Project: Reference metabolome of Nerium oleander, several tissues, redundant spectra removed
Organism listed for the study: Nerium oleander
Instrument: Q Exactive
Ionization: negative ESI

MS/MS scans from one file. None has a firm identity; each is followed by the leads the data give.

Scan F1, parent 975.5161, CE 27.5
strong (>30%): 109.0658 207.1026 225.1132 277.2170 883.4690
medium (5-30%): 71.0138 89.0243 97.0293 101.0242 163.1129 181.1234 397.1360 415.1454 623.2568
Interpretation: By mass alone: 163.1129 C11H15O-, 109.0658 C7H9O-, 101.0242 C4H5O3-, 97.0293 C5H5O2-, 89.0243 C3H5O3-, 71.0138 C3H3O2-. Possible markers: 89.0243 (lactate).

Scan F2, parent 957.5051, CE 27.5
strong (>30%): 71.0137 [C3H3O2-] 89.0243 [C3H5O3-] 101.0242 [C4H5O3-] 113.0244 [C5H5O3-] 399.2385 [C21H35O7-] 417.2494 [C21H37O8-] 459.2601 [C23H39O9-]
medium (5-30%): 73.0293 [C3H5O2-] 85.0294 [C4H5O2-] 101.0607 [C5H9O2-] 119.0347 [C4H7O4-] 161.0455 [C6H9O5-] 177.0190 [C9H5O4-] 191.0560 [C7H11O6-]
Interpretation: Tentative composition C48H77O19-. Estimated probability 0.64.

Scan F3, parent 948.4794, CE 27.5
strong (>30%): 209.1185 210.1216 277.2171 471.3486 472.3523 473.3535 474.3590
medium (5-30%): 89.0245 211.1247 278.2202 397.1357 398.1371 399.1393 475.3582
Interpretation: By mass alone: 89.0245 C3H5O3-. Possible markers: 89.0245 (lactate).

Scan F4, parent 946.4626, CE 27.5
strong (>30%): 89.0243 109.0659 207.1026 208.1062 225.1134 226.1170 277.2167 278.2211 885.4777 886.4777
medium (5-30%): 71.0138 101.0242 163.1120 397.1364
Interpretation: By mass alone: 109.0659 C7H9O-, 101.0242 C4H5O3-, 89.0243 C3H5O3-, 71.0138 C3H3O2-. Possible markers: 89.0243 (lactate).

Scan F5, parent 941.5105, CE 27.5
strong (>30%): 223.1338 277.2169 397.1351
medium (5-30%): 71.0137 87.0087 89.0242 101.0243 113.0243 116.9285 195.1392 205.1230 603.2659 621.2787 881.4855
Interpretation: By mass alone: 113.0243 C5H5O3-, 101.0243 C4H5O3-, 89.0242 C3H5O3-, 87.0087 C3H3O3-, 71.0137 C3H3O2-. Possible markers: 89.0242 (lactate).

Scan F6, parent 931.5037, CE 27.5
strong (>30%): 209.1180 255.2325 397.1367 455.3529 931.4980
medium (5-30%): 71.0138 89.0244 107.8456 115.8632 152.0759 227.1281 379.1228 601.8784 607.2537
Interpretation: By mass alone: 89.0244 C3H5O3-, 71.0138 C3H3O2-. Possible markers: 89.0244 (lactate).

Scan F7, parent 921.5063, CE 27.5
strong (>30%): 116.9284 207.1026 [C12H15O3-] 225.1131 [C12H17O4-] 255.2328 [C16H31O2-] 861.4830 [C43H73O17- (loss of C2H4O2)]
medium (5-30%): 71.0137 [C3H3O2-] 99.0086 [C4H3O3-] 101.0241 [C4H5O3-] 109.0657 [C7H9O-] 163.1122 [C11H15O-] 181.1233 [C11H17O2-] 243.1233 [C12H19O5-] 397.1368 605.2430 [C27H41O15-]
Interpretation: Tentative composition C45H77O19-. Estimated probability 0.59.

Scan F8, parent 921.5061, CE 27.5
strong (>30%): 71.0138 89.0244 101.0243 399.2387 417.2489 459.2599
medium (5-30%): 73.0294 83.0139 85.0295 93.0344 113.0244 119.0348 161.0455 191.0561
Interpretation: By mass alone: 161.0455 C6H9O5-, 119.0348 C4H7O4-, 113.0244 C5H5O3-, 101.0243 C4H5O3-, 93.0344 C6H5O-, 89.0244 C3H5O3-, 85.0295 C4H5O2-, 83.0139 C4H3O2-, 73.0294 C3H5O2-, 71.0138 C3H3O2-. Possible markers: 113.0244 (hexuronic acid or hexose fragment), 89.0244 (lactate).

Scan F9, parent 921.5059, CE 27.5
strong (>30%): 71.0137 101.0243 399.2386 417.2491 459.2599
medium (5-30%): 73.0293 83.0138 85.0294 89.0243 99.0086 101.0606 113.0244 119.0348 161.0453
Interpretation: By mass alone: 161.0453 C6H9O5-, 119.0348 C4H7O4-, 113.0244 C5H5O3-, 101.0606 C5H9O2-, 101.0243 C4H5O3-, 99.0086 C4H3O3-, 89.0243 C3H5O3-, 85.0294 C4H5O2-, 83.0138 C4H3O2-, 73.0293 C3H5O2-, 71.0137 C3H3O2-. Possible markers: 113.0244 (hexuronic acid or hexose fragment), 89.0243 (lactate).

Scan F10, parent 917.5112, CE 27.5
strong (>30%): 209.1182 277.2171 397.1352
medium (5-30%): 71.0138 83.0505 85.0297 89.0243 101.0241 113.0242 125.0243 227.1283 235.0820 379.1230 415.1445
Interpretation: By mass alone: 125.0243 C6H5O3-, 113.0242 C5H5O3-, 101.0241 C4H5O3-, 89.0243 C3H5O3-, 85.0297 C4H5O2-, 83.0505 C5H7O-, 71.0138 C3H3O2-. Possible markers: 89.0243 (lactate).

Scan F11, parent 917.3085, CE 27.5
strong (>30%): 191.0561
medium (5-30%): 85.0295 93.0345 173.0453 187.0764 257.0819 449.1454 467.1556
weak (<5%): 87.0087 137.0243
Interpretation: By mass alone: 93.0345 C6H5O-, 85.0295 C4H5O2-.

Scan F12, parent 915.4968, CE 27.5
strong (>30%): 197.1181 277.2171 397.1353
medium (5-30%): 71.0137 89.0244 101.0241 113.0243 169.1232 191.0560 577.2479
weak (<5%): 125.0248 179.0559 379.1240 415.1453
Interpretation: By mass alone: 169.1232 C10H17O2-, 113.0243 C5H5O3-, 101.0241 C4H5O3-, 89.0244 C3H5O3-, 71.0137 C3H3O2-. Possible markers: 89.0244 (lactate).

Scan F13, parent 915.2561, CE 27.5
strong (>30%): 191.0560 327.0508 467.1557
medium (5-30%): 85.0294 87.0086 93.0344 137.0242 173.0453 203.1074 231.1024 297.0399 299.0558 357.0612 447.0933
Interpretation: By mass alone: 173.0453 C7H9O5-, 93.0344 C6H5O-, 87.0086 C3H3O3-, 85.0294 C4H5O2-. Possible markers: 93.0344 (phenolate).

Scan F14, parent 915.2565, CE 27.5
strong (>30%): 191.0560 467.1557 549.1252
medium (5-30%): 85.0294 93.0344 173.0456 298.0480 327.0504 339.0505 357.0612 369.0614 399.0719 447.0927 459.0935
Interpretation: By mass alone: 173.0456 C7H9O5-, 93.0344 C6H5O-, 85.0294 C4H5O2-. Possible markers: 93.0344 (phenolate).

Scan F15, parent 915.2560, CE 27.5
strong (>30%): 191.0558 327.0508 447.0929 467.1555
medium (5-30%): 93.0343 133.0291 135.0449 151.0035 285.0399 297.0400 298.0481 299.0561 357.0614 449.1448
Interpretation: By mass alone: 93.0343 C6H5O-. Possible markers: 93.0343 (phenolate).
